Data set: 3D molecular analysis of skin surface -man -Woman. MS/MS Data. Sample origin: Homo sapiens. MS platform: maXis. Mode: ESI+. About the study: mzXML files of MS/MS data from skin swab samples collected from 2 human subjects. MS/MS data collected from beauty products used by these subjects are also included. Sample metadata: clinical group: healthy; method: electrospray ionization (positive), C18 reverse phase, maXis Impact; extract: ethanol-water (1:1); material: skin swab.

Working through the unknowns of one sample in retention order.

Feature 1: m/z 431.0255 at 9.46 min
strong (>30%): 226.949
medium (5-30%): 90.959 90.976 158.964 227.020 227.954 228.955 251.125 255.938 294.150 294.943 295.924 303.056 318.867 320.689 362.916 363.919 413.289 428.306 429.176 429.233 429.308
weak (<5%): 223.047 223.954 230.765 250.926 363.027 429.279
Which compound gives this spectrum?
Reads as inorganic or metal-containing ion. Confidence 0.65.

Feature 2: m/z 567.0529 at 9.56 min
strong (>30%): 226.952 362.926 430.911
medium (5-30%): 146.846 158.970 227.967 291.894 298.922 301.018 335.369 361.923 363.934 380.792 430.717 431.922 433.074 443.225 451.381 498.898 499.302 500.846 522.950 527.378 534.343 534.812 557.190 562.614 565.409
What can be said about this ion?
Reads as inorganic or metal-containing ion. Confidence 0.65.

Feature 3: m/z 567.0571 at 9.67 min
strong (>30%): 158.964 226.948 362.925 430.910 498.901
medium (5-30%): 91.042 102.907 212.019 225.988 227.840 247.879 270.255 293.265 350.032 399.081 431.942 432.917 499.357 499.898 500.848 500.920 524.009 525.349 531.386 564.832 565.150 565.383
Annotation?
Reads as inorganic or metal-containing ion. Confidence 0.65.

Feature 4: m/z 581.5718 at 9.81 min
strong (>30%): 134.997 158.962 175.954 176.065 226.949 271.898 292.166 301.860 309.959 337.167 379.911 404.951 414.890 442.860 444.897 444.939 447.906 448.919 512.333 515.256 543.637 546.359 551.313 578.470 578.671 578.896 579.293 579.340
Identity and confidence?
Reads as inorganic or metal-containing ion. Confidence 0.65.

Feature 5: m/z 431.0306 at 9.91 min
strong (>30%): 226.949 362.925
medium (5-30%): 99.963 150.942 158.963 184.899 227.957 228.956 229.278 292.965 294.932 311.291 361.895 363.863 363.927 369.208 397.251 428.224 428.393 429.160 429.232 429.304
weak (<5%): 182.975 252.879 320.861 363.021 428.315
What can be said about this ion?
Reads as inorganic or metal-containing ion. Confidence 0.65.

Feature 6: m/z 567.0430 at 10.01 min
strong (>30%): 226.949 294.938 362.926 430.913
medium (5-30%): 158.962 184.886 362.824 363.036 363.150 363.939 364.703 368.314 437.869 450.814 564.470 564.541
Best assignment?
Reads as inorganic or metal-containing ion. Confidence 0.65.

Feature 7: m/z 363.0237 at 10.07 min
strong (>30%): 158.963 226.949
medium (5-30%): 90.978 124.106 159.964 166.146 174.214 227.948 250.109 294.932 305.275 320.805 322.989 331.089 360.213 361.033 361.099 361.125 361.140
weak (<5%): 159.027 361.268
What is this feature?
Reads as inorganic or metal-containing ion. Confidence 0.80.

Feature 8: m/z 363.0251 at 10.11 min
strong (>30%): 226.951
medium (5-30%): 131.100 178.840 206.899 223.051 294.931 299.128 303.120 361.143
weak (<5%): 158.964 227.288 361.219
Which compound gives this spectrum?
Reads as inorganic or metal-containing ion. A better scan would help confirm this. Confidence 0.77.

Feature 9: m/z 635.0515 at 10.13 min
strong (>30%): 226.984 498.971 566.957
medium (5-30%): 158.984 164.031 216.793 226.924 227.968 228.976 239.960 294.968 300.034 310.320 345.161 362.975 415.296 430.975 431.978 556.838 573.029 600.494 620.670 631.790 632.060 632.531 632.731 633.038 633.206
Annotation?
Reads as inorganic or metal-containing ion. Confidence 0.65.
